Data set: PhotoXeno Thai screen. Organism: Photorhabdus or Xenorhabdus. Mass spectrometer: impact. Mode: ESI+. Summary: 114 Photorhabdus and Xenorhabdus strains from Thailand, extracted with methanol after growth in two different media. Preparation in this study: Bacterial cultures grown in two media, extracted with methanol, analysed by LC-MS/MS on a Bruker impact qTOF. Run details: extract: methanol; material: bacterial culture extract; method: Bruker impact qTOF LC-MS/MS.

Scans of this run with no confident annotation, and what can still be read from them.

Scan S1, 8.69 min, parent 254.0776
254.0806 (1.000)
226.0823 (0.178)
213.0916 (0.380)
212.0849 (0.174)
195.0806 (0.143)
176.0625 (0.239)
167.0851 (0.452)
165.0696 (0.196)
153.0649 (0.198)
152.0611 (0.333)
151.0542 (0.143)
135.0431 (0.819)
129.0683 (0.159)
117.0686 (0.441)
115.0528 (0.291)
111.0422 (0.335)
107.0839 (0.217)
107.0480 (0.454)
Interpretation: Mass differences fit CO to 226.0823. Tentative formulas, best first: C15H12NO3+, score 0.30.

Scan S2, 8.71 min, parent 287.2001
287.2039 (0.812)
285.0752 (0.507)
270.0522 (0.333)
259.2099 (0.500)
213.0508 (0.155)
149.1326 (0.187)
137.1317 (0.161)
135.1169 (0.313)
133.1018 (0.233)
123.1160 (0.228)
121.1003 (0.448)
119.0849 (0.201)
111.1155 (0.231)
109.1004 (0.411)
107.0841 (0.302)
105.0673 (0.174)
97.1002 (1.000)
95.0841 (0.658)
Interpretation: Fragments with one fitting formula: 135.1169 C10H15+, 111.1155 C8H15+, 97.1002 C7H13+.

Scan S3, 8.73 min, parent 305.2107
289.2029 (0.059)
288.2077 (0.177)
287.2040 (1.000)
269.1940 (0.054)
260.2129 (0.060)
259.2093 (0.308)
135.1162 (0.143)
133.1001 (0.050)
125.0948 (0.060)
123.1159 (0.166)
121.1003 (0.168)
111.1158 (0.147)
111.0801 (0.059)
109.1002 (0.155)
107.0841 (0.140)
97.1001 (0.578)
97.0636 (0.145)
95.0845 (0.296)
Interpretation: Fragments with one fitting formula: 111.1158 C8H15+, 97.1001 C7H13+. Tentative formulas, best first: C16H33O3S+, score 0.35.

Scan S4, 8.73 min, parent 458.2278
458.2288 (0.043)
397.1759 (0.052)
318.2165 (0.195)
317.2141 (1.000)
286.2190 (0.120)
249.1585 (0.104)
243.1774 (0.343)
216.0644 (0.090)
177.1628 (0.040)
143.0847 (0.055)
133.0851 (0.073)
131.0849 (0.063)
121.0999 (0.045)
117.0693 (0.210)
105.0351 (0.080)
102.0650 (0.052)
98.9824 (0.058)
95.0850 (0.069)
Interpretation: Tentative composition C22H37NO7P+.

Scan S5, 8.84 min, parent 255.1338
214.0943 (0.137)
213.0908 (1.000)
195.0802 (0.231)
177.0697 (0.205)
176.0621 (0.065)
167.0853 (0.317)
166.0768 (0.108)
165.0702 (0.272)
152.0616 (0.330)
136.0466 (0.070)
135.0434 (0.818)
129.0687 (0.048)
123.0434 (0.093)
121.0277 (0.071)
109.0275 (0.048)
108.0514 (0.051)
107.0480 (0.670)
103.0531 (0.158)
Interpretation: Tentative formulas, best first: C17H19O2+, score 0.39.

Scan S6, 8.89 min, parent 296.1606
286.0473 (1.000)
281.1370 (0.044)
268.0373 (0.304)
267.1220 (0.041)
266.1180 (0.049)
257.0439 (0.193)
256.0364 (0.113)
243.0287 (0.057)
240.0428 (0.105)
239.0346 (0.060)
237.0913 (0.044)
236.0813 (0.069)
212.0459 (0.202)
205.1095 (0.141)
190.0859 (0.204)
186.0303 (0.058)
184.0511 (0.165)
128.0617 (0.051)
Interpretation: Probably not a sample metabolite as such: calcium adduct ion, CaC13H26N3O2+.

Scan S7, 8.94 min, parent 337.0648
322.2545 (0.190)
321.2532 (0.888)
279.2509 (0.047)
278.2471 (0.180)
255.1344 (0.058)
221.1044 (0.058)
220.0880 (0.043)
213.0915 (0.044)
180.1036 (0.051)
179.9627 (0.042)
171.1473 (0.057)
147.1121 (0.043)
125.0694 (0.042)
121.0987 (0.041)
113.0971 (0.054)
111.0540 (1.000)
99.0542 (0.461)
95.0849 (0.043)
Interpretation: Tentative composition C17H14NaO6+. Another ion of the same compound would help confirm this. Some main peaks are unassigned, so the spectrum may be mixed.

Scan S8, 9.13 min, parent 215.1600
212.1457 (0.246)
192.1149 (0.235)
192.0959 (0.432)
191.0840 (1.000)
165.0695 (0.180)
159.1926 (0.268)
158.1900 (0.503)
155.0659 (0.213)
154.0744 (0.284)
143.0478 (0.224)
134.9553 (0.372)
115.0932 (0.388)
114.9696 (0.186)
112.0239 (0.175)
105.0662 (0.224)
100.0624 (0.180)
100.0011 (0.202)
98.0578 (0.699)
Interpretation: Unknown.
